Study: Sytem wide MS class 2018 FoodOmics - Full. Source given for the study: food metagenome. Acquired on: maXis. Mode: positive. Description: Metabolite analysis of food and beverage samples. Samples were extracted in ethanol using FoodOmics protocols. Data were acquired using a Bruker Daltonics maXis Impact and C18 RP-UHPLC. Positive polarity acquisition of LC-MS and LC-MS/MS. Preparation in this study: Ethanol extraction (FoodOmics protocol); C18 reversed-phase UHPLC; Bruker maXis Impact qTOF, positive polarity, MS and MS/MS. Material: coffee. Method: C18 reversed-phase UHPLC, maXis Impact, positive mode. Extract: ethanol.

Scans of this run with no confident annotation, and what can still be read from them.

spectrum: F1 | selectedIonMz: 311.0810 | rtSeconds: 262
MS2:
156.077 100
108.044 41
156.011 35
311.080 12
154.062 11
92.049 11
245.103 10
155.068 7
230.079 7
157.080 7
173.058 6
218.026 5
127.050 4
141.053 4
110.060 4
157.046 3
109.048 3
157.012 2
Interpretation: [M+H]+ of C12H14N4O4S, probably Sulfadimethoxine, COc1cc(NS(=O)(=O)c2ccc(N)cc2)nc(OC)n1. Likely class: Benzene and substituted derivatives.
Possible structures for C12H14N4O4S [M+H]+ (probability): Sulfadimethoxine, COc1cc(NS(=O)(=O)c2ccc(N)cc2)nc(OC)n1 (0.79); sulphamoprine, COc1cc(OC)nc(NS(=O)(=O)c2ccc(N)cc2)n1 (0.09); Sulfadoxine, COc1ncnc(NS(=O)(=O)c2ccc(N)cc2)c1OC (0.05); something else (0.07)
Assigned peaks: 92.049: C6H6N+ (piece *c1ccc(N)cc1); 108.044: C6H6NO+; 154.062: C6H8N3O2+ (piece *Nc1cc(OC)nc(OC)n1); 156.011: C6H6NO2S+ (piece *S(=O)(=O)c1ccc(N)cc1); 156.077: C6H10N3O2+ (piece *Nc1cc(OC)nc(OC)n1); 245.103: C12H13N4O2+ (loss of H2O2S); 311.080: precursor

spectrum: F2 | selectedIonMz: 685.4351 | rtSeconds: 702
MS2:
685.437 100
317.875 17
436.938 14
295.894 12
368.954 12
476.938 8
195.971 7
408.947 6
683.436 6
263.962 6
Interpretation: The ion is C42H63NaO4P+. Another ion of the same compound would help confirm this.

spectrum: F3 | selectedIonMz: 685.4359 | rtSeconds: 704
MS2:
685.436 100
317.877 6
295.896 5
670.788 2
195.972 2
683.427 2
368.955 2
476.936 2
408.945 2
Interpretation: The ion is C42H63NaO4P+. Another ion of the same compound would help confirm this.

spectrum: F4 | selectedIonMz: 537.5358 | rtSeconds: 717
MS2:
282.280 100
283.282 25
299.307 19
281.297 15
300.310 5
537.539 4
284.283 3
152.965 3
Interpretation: Tentatively N-[2-(hexadecanoylamino)ethyl]hexadecanamide, CCCCCCCCCCCCCCCC(=O)NCCNC(=O)CCCCCCCCCCCCCCC or a related isomer (C34H68N2O2, [M+H]+). Likely class: Fatty Acyls.
Possible structures for C34H68N2O2 [M+H]+ (probability): N-[2-(hexadecanoylamino)ethyl]hexadecanamide, CCCCCCCCCCCCCCCC(=O)NCCNC(=O)CCCCCCCCCCCCCCC (0.68); something else (0.32)
Assigned peaks: 281.297: C18H37N2+; 282.280: C18H36NO+; 299.307: C18H39N2O+; 537.539: precursor

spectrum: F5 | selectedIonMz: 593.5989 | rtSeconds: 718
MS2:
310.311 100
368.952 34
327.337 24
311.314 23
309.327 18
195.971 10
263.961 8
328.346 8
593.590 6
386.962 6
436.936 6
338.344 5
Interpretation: [M+H]+ of C38H76N2O2; probably CCCCCCCCCCCCCCCCCC(=O)NCCNC(=O)CCCCCCCCCCCCCCCCC or a near isomer. Likely class: Fatty Acyls.
Possible structures for C38H76N2O2 [M+H]+ (probability): CCCCCCCCCCCCCCCCCC(=O)NCCNC(=O)CCCCCCCCCCCCCCCCC (0.74); something else (0.26)
Assigned peaks: 309.327: C20H41N2+; 310.311: C20H40NO+; 327.337: C20H43N2O+

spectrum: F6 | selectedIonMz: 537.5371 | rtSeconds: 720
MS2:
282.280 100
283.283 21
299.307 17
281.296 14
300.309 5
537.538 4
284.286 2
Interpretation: Tentatively N-[2-(hexadecanoylamino)ethyl]hexadecanamide, CCCCCCCCCCCCCCCC(=O)NCCNC(=O)CCCCCCCCCCCCCCC or a related isomer (C34H68N2O2, [M+H]+). Likely class: Fatty Acyls.
Possible structures for C34H68N2O2 [M+H]+ (probability): N-[2-(hexadecanoylamino)ethyl]hexadecanamide, CCCCCCCCCCCCCCCC(=O)NCCNC(=O)CCCCCCCCCCCCCCC (0.68); something else (0.32)
Assigned peaks: 281.296: C18H37N2+; 282.280: C18H36NO+; 299.307: C18H39N2O+; 537.538: precursor

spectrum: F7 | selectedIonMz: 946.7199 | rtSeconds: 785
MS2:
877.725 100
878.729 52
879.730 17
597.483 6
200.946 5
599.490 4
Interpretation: C52H100NO13+; most likely C52H99NO13 as [M+H]+. No structure assigned. Likely class: Sphingolipids. This scan alone may not settle the call.
Assigned peaks: 599.490: C35H67O7+

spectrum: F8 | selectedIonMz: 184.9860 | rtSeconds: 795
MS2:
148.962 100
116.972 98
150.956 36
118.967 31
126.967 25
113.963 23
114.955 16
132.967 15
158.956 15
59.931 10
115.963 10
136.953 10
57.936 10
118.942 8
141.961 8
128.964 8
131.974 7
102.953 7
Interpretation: Likely inorganic or metal-containing ion.

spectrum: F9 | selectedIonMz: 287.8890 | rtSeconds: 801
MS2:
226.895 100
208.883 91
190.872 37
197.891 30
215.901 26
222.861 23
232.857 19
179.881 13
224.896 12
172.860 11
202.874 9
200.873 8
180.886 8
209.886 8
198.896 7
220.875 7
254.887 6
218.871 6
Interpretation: Likely inorganic or metal-containing ion.
